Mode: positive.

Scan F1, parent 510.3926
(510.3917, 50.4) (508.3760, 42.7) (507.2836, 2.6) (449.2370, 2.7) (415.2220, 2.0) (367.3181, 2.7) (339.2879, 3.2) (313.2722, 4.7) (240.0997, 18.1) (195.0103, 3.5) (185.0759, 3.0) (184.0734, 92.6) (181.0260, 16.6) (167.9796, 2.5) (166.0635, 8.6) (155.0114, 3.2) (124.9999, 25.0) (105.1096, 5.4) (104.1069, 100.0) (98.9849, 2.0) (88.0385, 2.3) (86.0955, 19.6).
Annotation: Ion C26H57NO6P+, likely [M+H]+ of C26H56NO6P; structure open. Likely class: Glycerophospholipids. (p = 0.97). Elutes at 7.4 min.
Fragment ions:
510.3917 = C26H57NO6P+ (precursor)
313.2722 = C19H37O3+ (C7H20NO3P lost)
240.0997 = C8H19NO5P+
184.0734 = C5H15NO4P+
181.0260 = C5H10O5P+
124.9999 = C2H6O4P+
104.1069 = C5H14NO+
86.0955 = C5H12N+

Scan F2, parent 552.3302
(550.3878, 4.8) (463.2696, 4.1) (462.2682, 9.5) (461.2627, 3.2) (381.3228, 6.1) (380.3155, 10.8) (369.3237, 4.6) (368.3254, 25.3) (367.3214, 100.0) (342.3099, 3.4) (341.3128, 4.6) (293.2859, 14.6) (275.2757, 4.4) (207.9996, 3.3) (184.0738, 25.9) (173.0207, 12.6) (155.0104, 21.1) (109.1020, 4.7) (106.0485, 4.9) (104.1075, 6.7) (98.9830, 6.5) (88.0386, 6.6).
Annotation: Tentatively the lipid LPS 20:1 (C26H50NO9P, [M+H]+). (p = 0.54). Elutes at 7.5 min.
Fragment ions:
380.3155 = C23H42NO3+ (C3H9O6P lost)
367.3214 = C23H43O3+ (C3H8NO6P lost)
184.0738 = C5H15NO4P+
173.0207 = C3H10O6P+
155.0104 = C3H8O5P+
104.1075 = C5H14NO+
98.9830 = H4O4P+
88.0386 = C3H6NO2+

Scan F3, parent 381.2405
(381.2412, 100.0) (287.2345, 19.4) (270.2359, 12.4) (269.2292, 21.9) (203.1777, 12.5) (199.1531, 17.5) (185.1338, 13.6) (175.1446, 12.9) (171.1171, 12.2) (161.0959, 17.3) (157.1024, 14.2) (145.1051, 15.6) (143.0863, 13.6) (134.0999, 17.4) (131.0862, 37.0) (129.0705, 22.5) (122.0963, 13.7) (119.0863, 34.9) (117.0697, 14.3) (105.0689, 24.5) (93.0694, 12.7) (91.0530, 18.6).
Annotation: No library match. No confident formula. By mass alone: 171.1171 C13H15+, 122.0963 C8H12N+, 117.0697 C9H9+, 105.0689 C8H9+, 93.0694 C7H9+. Elutes at 7.6 min.

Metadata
Organism or sample type: Kyphosus vaigiensis
MS platform: maXis
Preparation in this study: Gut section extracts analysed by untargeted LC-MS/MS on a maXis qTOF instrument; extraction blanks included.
Material: pyloric caeca
Treatment: mixed Sargassum and Gracilaria diet
Setting: farmed
Study: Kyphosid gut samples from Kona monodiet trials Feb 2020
